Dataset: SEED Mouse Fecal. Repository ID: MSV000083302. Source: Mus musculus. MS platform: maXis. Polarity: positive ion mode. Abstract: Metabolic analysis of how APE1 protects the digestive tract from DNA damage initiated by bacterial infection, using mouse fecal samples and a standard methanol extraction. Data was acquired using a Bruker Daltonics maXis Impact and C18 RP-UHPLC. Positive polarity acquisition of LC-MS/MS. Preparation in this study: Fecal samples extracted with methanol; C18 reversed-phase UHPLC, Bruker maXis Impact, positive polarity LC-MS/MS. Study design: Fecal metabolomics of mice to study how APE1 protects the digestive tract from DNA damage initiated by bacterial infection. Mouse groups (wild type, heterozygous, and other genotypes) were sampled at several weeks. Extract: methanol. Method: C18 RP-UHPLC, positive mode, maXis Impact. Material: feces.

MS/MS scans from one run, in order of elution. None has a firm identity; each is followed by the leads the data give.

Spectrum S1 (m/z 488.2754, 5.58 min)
m/z = 70.0645 abundance = 158 annotation = C4H8N+
m/z = 81.0701 abundance = 101 annotation = C6H9+
m/z = 86.0965 abundance = 513 annotation = C5H12N+
m/z = 91.0565 abundance = 90
m/z = 95.0864 abundance = 125 annotation = C7H11+
m/z = 116.0705 abundance = 999 annotation = C5H10NO2+
m/z = 117.0743 abundance = 163
m/z = 121.1012 abundance = 112 annotation = C9H13+
m/z = 123.0437 abundance = 103
m/z = 123.0809 abundance = 129 annotation = C8H11O+
m/z = 133.1010 abundance = 88 annotation = C10H13+
m/z = 135.1176 abundance = 95 annotation = C10H15+
m/z = 137.0576 abundance = 101 annotation = C6H7N3O+•
m/z = 147.1162 abundance = 116 annotation = C11H15+
m/z = 159.1146 abundance = 84
m/z = 173.1348 abundance = 93
m/z = 189.1236 abundance = 88 annotation = C8H17N2O3+
m/z = 204.0654 abundance = 117 annotation = C11H10NO3+
m/z = 205.1583 abundance = 100 annotation = C14H21O+
m/z = 209.0770 abundance = 210 annotation = C6H13N2O6+
m/z = 232.1331 abundance = 221 annotation = C14H18NO2+
m/z = 243.0870 abundance = 265 annotation = C11H15O6+
m/z = 378.1548 abundance = 367
m/z = 471.3089 abundance = 149
m/z = 485.2798 abundance = 120
m/z = 485.3328 abundance = 109
m/z = 486.3330 abundance = 183
m/z = 486.3755 abundance = 153
Result: Ion C26H38N3O6+, likely [M+H]+ of C26H37N3O6; structure open. Class: Carboxylic acids and derivatives. Confidence 0.72.

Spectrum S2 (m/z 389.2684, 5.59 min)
m/z = 93.0702 abundance = 168 annotation = C7H9+
m/z = 105.0696 abundance = 202 annotation = C8H9+
m/z = 107.0862 abundance = 186 annotation = C8H11+
m/z = 119.0847 abundance = 297 annotation = C9H11+
m/z = 121.1004 abundance = 288 annotation = C9H13+
m/z = 133.1019 abundance = 247 annotation = C10H13+
m/z = 145.1008 abundance = 377 annotation = C11H13+
m/z = 147.1171 abundance = 536 annotation = C11H15+
m/z = 149.1335 abundance = 165 annotation = C11H17+
m/z = 159.1170 abundance = 308 annotation = C12H15+
m/z = 161.1319 abundance = 592 annotation = C12H17+
m/z = 173.1333 abundance = 160 annotation = C13H17+
m/z = 175.1493 abundance = 159 annotation = C13H19+
m/z = 187.1470 abundance = 182 annotation = C14H19+
m/z = 199.1481 abundance = 372 annotation = C15H19+
m/z = 201.1642 abundance = 301 annotation = C15H21+
m/z = 211.1476 abundance = 163 annotation = C16H19+
m/z = 213.1641 abundance = 283 annotation = C16H21+
m/z = 215.1791 abundance = 577 annotation = C16H23+
m/z = 227.1815 abundance = 153
m/z = 309.2580 abundance = 602 annotation = C23H33+ (loss of CH4O4)
m/z = 319.2413 abundance = 239
m/z = 327.2670 abundance = 699 annotation = C23H35O+ (loss of CH2O3)
m/z = 337.2543 abundance = 528
m/z = 352.3193 abundance = 166
m/z = 353.2477 abundance = 276 annotation = C24H33O2+ (loss of 2 H2O)
m/z = 355.2638 abundance = 999
m/z = 373.2745 abundance = 258
Result: Composition C24H37O4+; not identified further. Confidence 0.96.

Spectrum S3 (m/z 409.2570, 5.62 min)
m/z = 79.0547 abundance = 54 annotation = C6H7+
m/z = 81.0715 abundance = 97
m/z = 85.0279 abundance = 75 annotation = C4H5O2+
m/z = 91.0555 abundance = 97
m/z = 93.0692 abundance = 98 annotation = C7H9+
m/z = 95.0849 abundance = 86 annotation = C7H11+
m/z = 105.0704 abundance = 46 annotation = C8H9+
m/z = 107.0856 abundance = 127 annotation = C8H11+
m/z = 109.1012 abundance = 145 annotation = C8H13+
m/z = 119.0852 abundance = 306 annotation = C9H11+
m/z = 121.1025 abundance = 130
m/z = 123.0795 abundance = 56 annotation = C8H11O+
m/z = 125.0629 abundance = 54
m/z = 133.1011 abundance = 340 annotation = C10H13+
m/z = 135.1181 abundance = 68
m/z = 137.0988 abundance = 68
m/z = 145.1012 abundance = 91 annotation = C11H13+
m/z = 147.1165 abundance = 133 annotation = C11H15+
m/z = 161.1328 abundance = 84 annotation = C12H17+
m/z = 163.1468 abundance = 116 annotation = C12H19+
m/z = 175.1476 abundance = 74 annotation = C13H19+
m/z = 185.1332 abundance = 51 annotation = C14H17+
m/z = 189.1640 abundance = 583 annotation = C14H21+
m/z = 190.1640 abundance = 47
m/z = 277.1364 abundance = 48
m/z = 295.1480 abundance = 65
m/z = 407.2363 abundance = 62
m/z = 409.2549 abundance = 999 annotation = C23H37O6+ (precursor)
Result: Tentative composition C23H37O6+. This scan alone may not settle the call. Confidence 0.75.
Possible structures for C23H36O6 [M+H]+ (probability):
Mevinic acid, CCC(C)C(=O)OC1CCC=C2C=CC(C)C(CCC(O)CC(O)CC(=O)O)C21: 0.15
something else: 0.85
